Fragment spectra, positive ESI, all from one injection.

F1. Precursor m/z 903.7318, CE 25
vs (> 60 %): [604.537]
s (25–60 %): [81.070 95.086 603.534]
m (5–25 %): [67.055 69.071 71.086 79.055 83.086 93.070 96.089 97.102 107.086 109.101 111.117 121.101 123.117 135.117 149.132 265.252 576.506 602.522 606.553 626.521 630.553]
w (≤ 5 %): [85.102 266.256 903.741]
Small ions: 107.086 C8H11+, 97.102 C7H13+, 95.086 C7H11+, 93.070 C7H9+, 83.086 C6H11+, 81.070 C6H9+, 79.055 C6H7+, 71.086 C5H11+, 69.071 C5H9+, 67.055 C5H7+. No confident formula. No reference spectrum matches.

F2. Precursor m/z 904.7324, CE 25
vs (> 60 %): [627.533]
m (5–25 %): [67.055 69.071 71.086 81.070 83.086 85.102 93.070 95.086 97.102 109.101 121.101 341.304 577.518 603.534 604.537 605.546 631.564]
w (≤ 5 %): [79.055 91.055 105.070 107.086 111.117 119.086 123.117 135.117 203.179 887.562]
Small ions: 97.102 C7H13+, 95.086 C7H11+, 93.070 C7H9+, 85.102 C6H13+, 83.086 C6H11+, 81.070 C6H9+, 71.086 C5H11+, 69.071 C5H9+, 67.055 C5H7+. No confident formula. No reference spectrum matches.

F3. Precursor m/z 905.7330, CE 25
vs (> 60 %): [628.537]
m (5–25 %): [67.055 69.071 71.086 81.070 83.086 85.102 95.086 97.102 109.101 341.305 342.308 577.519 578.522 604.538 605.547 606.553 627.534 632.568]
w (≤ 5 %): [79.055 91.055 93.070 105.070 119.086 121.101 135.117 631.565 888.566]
Small ions: 97.102 C7H13+, 95.086 C7H11+, 85.102 C6H13+, 83.086 C6H11+, 81.070 C6H9+, 71.086 C5H11+, 69.071 C5H9+, 67.055 C5H7+. No confident formula. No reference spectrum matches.

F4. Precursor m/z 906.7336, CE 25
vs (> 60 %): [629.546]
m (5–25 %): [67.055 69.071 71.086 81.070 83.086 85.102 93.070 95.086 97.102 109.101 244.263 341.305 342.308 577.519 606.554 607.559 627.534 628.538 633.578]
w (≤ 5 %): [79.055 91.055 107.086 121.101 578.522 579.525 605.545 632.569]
Small ions: 109.101 C8H13+, 97.102 C7H13+, 95.086 C7H11+, 93.070 C7H9+, 85.102 C6H13+, 83.086 C6H11+, 81.070 C6H9+, 71.086 C5H11+, 69.071 C5H9+, 67.055 C5H7+. No confident formula. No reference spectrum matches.

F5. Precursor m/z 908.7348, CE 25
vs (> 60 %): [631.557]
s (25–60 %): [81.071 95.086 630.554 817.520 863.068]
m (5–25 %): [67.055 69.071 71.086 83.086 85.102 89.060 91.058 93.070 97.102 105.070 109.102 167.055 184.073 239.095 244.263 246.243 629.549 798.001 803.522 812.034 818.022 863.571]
Small ions: 109.102 C8H13+, 105.070 C8H9+, 97.102 C7H13+, 95.086 C7H11+, 93.070 C7H9+, 89.060 C4H9O2+, 85.102 C6H13+, 83.086 C6H11+, 81.071 C6H9+, 71.086 C5H11+, 69.071 C5H9+, 67.055 C5H7+. No confident formula. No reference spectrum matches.

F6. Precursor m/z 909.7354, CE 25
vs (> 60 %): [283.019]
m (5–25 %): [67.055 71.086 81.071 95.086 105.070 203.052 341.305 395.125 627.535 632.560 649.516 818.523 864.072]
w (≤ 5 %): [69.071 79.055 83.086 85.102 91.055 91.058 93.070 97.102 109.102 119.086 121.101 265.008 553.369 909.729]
Small ions: 105.070 C8H9+, 95.086 C7H11+, 81.071 C6H9+, 71.086 C5H11+, 67.055 C5H7+. No confident formula. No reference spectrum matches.

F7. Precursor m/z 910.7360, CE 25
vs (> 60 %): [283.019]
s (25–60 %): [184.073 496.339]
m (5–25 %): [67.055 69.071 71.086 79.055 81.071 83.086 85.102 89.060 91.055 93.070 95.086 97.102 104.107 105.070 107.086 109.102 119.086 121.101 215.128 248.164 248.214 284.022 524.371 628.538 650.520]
Small ions: 109.102 C8H13+, 107.086 C8H11+, 105.070 C8H9+, 104.107 C5H14NO+, 97.102 C7H13+, 95.086 C7H11+, 93.070 C7H9+, 91.055 C7H7+, 89.060 C4H9O2+, 85.102 C6H13+, 83.086 C6H11+, 81.071 C6H9+, 79.055 C6H7+, 71.086 C5H11+, 69.071 C5H9+, 67.055 C5H7+. No confident formula. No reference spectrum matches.

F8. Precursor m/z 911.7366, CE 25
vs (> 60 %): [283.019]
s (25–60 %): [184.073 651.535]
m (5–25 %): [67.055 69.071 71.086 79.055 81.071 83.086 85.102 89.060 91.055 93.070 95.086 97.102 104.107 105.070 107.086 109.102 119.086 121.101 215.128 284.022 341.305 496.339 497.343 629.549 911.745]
Small ions: 109.102 C8H13+, 107.086 C8H11+, 105.070 C8H9+, 104.107 C5H14NO+, 97.102 C7H13+, 95.086 C7H11+, 93.070 C7H9+, 91.055 C7H7+, 89.060 C4H9O2+, 85.102 C6H13+, 83.086 C6H11+, 81.071 C6H9+, 79.055 C6H7+, 71.086 C5H11+, 69.071 C5H9+, 67.055 C5H7+. No confident formula. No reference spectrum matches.

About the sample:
Source: Mus musculus
Mass spectrometer: Thermo Q Exactive Plus Orbitrap
Sample: dose: 100 mg/kg body weight weekly; time: 12 weeks; material: liver; treatment: 500 nm polystyrene microplastic; sample source: Liver; chromatography: None (Direct infusion)
Dataset: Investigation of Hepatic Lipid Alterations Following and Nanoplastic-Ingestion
